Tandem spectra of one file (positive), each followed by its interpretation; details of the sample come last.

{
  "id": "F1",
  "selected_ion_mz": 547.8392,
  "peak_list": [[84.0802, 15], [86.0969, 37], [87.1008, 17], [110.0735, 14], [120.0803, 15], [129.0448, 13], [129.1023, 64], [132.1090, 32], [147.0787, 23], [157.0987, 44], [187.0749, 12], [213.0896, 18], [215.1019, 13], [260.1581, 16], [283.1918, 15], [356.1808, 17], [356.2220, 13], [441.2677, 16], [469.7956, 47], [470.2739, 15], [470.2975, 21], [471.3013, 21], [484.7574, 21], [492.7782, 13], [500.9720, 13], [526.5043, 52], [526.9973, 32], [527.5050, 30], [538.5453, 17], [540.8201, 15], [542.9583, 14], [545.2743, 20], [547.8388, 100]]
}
Mass differences fit C6H6 to 469.7956. Low-mass fragments fit 129.0448 C8H5N2+, 86.0969 C5H12N+. No confident formula. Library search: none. Observed at 266 s.

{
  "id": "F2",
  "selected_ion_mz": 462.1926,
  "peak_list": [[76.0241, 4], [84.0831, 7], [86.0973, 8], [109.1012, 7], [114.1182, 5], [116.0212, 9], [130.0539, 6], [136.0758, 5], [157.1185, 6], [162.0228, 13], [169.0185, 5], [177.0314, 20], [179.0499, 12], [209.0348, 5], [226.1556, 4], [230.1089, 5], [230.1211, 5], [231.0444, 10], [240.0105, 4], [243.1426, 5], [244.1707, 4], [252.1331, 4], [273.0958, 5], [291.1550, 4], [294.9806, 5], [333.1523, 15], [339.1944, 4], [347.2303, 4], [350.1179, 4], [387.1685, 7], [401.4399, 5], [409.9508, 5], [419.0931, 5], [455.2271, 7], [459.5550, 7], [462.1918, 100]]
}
Likely formula C19H31N3O8S ([M+H]+, ion C19H32N3O8S+). Likely class: Carboxylic acids and derivatives. This scan alone may not settle the call. Observed at 269 s.
Peak formulas, by exact mass: 86.0973 C5H12N+; 109.1012 C8H13+; 130.0539 C8H6N2+•; 136.0758 C8H10NO+; 162.0228 C5H8NO3S+; 226.1556 C11H20N3O2+; 230.1211 C11H20NO2S+; 240.0105 C10H8O5S+•; 243.1426 C13H23O2S+; 244.1707 C16H22NO+; 273.0958 C16H17O2S+; 291.1550 C16H23N2OS+; 333.1523 C17H23N3O2S+•; 339.1944 C17H27N2O5+; 350.1179 C16H20N3O4S+; 462.1918 precursor

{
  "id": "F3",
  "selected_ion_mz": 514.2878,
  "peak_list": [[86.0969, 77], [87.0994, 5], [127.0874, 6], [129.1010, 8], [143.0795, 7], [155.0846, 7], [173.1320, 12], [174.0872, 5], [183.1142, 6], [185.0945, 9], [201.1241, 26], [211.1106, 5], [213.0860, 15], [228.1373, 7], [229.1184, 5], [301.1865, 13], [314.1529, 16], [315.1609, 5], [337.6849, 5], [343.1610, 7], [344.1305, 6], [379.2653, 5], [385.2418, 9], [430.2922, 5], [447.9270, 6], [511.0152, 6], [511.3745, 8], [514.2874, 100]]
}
Low-mass fragments fit 127.0874 C6H11N2O+, 86.0969 C5H12N+. No confident formula. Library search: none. Observed at 271 s.

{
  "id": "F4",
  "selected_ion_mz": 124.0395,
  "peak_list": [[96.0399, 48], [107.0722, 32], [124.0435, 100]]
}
The ion is C6H6NO2+. Observed at 281 s.

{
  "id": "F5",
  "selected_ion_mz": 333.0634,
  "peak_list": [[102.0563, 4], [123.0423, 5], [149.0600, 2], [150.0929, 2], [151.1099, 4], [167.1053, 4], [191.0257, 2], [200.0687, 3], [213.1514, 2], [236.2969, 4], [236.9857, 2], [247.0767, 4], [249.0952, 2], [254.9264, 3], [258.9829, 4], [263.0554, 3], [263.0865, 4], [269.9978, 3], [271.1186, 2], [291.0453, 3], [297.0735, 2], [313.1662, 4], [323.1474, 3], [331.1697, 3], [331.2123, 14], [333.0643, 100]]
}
The ion is C12H14N4NaO4S+. This ion alone may not settle the call. Observed at 286 s.

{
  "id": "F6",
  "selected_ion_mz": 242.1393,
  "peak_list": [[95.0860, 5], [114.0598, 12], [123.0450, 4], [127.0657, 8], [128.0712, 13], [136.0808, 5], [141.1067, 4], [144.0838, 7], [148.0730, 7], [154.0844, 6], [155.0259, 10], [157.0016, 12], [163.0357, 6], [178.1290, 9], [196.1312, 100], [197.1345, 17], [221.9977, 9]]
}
Best ion formula, uncertain: C12H20NO4+. Observed at 293 s.

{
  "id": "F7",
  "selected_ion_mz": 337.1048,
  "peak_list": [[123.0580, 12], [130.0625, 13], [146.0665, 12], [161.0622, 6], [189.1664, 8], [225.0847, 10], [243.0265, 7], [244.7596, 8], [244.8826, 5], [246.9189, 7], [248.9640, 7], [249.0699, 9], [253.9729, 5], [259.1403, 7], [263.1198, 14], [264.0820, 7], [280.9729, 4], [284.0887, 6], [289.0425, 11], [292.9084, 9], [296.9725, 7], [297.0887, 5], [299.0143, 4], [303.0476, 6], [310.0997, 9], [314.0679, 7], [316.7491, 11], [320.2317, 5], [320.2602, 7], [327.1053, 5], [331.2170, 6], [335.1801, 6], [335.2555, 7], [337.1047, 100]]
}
Best ion formula, uncertain: C18H18NaO5+. This scan alone may not settle the call. Observed at 298 s.

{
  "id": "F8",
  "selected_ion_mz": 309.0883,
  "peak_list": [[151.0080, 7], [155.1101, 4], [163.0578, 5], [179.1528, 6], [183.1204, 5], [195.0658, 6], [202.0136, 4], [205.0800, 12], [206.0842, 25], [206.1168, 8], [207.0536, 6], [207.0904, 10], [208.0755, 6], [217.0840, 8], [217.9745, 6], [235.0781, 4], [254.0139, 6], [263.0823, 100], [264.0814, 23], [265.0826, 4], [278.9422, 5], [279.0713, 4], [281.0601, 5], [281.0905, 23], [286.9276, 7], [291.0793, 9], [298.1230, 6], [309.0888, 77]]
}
Best ion formula, uncertain: C17H13N2O4+. This scan alone may not settle the call. Observed at 301 s.
Structure candidates for C17H12N2O4 [M+H]+, most likely first: Flazin, O=C(O)c1cc2c([nH]c3ccccc32)c(-c2ccc(CO)o2)n1: 0.29; Chaetominedione, O=c1[nH]c(O)c2cc3ccccc3nc2c1-c1ccc(CO)o1: 0.04; something else: 0.67
Peak formulas, by exact mass: 206.0842 C14H10N2+•; 263.0823 C16H11N2O2+; 291.0793 C17H11N2O3+; 309.0888 precursor

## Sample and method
Source: Mus musculus
Instrument: Bruker impact HD (Q-TOF)
Preparation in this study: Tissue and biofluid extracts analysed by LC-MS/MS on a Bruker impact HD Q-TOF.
Time: embryonic day 17.5
Material: colon
Treatment: poly(I:C) (maternal immune stimulation)
Data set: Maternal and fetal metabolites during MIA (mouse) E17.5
Keywords: Microbiome, pregnancy, fetomaternal
Repository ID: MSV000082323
